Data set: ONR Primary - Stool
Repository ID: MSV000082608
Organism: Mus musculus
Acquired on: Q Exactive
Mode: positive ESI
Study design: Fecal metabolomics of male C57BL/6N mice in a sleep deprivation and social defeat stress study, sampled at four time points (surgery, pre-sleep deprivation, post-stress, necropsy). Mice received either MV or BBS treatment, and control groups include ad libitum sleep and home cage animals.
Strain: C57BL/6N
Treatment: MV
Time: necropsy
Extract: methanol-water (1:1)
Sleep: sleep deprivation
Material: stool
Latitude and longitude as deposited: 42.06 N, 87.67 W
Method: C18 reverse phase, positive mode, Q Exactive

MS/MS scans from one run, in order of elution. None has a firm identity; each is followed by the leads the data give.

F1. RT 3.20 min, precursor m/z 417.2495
#1 72.081 <28> [C4H10N+]
#2 86.097 <100> [C5H12N+]
#3 119.834 <26>
#4 153.948 <25>
#5 162.131 <29>
#6 185.165 <54> [C10H21N2O+]
#7 312.290 <28>
#8 338.979 <26>
Call: Ion formula probably C22H33N4O4+. This spectrum alone may not be enough to confirm it.
Structure candidates for C22H32N4O4 [M+H]+, most likely first: CCC(C)C(NC(=O)C(NC(=O)C(N)Cc1c[nH]c2ccccc12)C(C)C)C(=O)O, p=0.20; CC(C)CC(NC(=O)C(NC(=O)C(N)Cc1c[nH]c2ccccc12)C(C)C)C(=O)O, p=0.09; other, p=0.71

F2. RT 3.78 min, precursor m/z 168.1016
#1 55.055 <3>
#2 56.965 <2>
#3 67.055 <3>
#4 68.050 <4>
#5 79.054 <2>
#6 80.050 <2>
#7 81.070 <2>
#8 84.960 <18>
#9 90.033 <2>
#10 94.065 <2>
#11 102.970 <3>
#12 107.085 <2>
#13 107.949 <2>
#14 111.043 <2>
#15 122.096 <100> [C8H12N+ loss of CH2O2]
#16 149.096 <2>
#17 168.102 <19> [C9H14NO2+ (precursor)]
Call: Tentatively 3-methyl-2-pyrrol-1-ylbutanoic acid, CC(C)C(C(=O)O)n1cccc1 (C9H13NO2, [M+H]+).
Structure candidates for C9H13NO2 [M+H]+, most likely first: 3-methyl-2-pyrrol-1-ylbutanoic acid, CC(C)C(C(=O)O)n1cccc1, p=0.63; 2-methyl-2-pyrrol-1-ylbutanoic acid, CCC(C)(C(=O)O)n1cccc1, p=0.03; other, p=0.34

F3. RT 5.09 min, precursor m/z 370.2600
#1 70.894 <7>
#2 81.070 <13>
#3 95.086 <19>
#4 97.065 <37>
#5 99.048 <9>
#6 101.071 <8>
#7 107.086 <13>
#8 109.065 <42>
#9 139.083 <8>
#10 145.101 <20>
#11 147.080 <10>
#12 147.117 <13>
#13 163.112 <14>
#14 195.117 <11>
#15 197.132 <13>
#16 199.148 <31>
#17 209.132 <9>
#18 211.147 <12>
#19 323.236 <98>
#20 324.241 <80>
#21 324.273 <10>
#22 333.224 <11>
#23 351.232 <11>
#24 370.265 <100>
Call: Fragments with one fitting formula: 163.112 C11H15O+, 147.117 C11H15+, 145.101 C11H13+, 109.065 C7H9O+, 107.086 C8H11+, 101.071 C4H9N2O+, 95.086 C7H11+, 81.070 C6H9+.

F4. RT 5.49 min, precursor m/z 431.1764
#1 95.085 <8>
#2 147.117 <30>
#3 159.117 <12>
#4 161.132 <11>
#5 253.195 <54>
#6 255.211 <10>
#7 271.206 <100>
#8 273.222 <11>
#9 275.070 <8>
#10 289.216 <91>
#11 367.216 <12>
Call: Fragments with one fitting formula: 161.132 C12H17+, 159.117 C12H15+, 147.117 C11H15+, 95.085 C7H11+.

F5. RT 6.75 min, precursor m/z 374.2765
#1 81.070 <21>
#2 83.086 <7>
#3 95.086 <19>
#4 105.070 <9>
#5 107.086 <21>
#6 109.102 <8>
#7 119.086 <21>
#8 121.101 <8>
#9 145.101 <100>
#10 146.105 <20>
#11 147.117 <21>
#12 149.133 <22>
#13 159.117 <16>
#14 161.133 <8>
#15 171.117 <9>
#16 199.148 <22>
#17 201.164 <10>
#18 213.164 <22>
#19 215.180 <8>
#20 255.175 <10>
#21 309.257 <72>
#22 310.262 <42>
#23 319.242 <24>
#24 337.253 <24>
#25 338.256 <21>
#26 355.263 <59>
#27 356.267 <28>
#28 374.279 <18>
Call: Mass differences fit 2 H2O to 338.256, CH2O2 + H2O to 310.262. Fragments with one fitting formula: 171.117 C13H15+, 159.117 C12H15+, 147.117 C11H15+, 145.101 C11H13+, 121.101 C9H13+, 119.086 C9H11+, 109.102 C8H13+, 107.086 C8H11+, 105.070 C8H9+, 95.086 C7H11+, 83.086 C6H11+, 81.070 C6H9+.

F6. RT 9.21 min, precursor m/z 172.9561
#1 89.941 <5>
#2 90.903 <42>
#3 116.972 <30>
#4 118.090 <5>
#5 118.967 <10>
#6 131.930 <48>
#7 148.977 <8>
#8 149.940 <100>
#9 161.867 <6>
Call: Likely inorganic or metal-containing ion.
